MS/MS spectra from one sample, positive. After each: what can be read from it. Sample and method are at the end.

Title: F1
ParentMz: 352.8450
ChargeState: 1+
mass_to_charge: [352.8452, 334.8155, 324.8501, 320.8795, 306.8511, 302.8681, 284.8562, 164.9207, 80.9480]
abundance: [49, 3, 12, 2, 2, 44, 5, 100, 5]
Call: Likely inorganic or metal-containing ion. Estimated probability 0.80. Retention time: 0.7 min.

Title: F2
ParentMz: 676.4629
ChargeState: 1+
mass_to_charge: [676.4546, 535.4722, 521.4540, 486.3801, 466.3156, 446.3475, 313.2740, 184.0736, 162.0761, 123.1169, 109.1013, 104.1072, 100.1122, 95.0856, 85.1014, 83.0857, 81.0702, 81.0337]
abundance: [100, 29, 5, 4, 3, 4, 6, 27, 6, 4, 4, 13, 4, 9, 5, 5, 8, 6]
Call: Fragments with one fitting formula: 162.0761 C6H12NO4+, 123.1169 C9H15+, 109.1013 C8H13+, 104.1072 C5H14NO+, 100.1122 C6H14N+, 95.0856 C7H11+, 85.1014 C6H13+, 83.0857 C6H11+, 81.0702 C6H9+, 81.0337 C5H5O+. Retention time: 10.6 min.

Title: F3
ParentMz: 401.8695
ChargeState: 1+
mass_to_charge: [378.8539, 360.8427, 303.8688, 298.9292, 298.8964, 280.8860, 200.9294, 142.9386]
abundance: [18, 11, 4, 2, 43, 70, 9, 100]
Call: Likely inorganic or metal-containing ion. Estimated probability 0.80. Retention time: 0.8 min.

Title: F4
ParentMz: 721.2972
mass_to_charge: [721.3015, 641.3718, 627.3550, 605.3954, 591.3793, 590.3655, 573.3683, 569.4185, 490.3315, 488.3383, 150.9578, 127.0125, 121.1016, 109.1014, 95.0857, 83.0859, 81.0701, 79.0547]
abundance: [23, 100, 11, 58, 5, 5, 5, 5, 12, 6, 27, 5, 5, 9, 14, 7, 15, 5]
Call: Fragments with one fitting formula: 121.1016 C9H13+, 109.1014 C8H13+, 95.0857 C7H11+, 83.0859 C6H11+, 81.0701 C6H9+, 79.0547 C6H7+. Retention time: 11.2 min.

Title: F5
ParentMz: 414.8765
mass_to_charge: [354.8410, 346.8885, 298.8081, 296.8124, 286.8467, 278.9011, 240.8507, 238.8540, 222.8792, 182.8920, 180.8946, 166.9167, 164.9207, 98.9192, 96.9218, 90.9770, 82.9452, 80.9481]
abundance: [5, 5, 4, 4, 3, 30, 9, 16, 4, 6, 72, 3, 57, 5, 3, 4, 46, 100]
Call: Likely inorganic or metal-containing ion. Estimated probability 0.80. Retention time: 0.6 min.

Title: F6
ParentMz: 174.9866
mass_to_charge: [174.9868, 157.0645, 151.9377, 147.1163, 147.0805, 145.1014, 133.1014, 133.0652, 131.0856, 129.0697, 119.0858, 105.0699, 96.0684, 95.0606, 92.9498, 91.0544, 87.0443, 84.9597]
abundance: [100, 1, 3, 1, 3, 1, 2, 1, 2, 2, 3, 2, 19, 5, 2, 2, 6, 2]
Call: Ion C5H8BrN2+, likely [M+H]+ of C5H7BrN2; structure open. Estimated probability 0.75. Retention time: 6.0 min.
Peak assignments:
  95.0606 C5H7N2+ loss of HBr
  174.9868 C5H8BrN2+ (precursor)

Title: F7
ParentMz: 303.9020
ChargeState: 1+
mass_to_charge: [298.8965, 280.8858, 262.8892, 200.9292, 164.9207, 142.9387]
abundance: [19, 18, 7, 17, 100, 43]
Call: Likely inorganic or metal-containing ion. Estimated probability 0.80. Retention time: 0.7 min.

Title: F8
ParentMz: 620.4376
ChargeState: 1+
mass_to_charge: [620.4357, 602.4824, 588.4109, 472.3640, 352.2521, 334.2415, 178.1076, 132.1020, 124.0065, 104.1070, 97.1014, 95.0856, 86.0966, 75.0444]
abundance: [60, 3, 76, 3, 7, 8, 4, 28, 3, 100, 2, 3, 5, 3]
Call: Best ion formula, uncertain: C32H62NO10+. The call may need more than this one scan. Estimated probability 0.54. Retention time: 10.9 min.
Peak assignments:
  588.4109 C31H58NO9+ loss of CH4O
  620.4357 C32H62NO10+ (precursor)

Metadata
Source given for the study: environmental samples
Instrument: Q Exactive
Material: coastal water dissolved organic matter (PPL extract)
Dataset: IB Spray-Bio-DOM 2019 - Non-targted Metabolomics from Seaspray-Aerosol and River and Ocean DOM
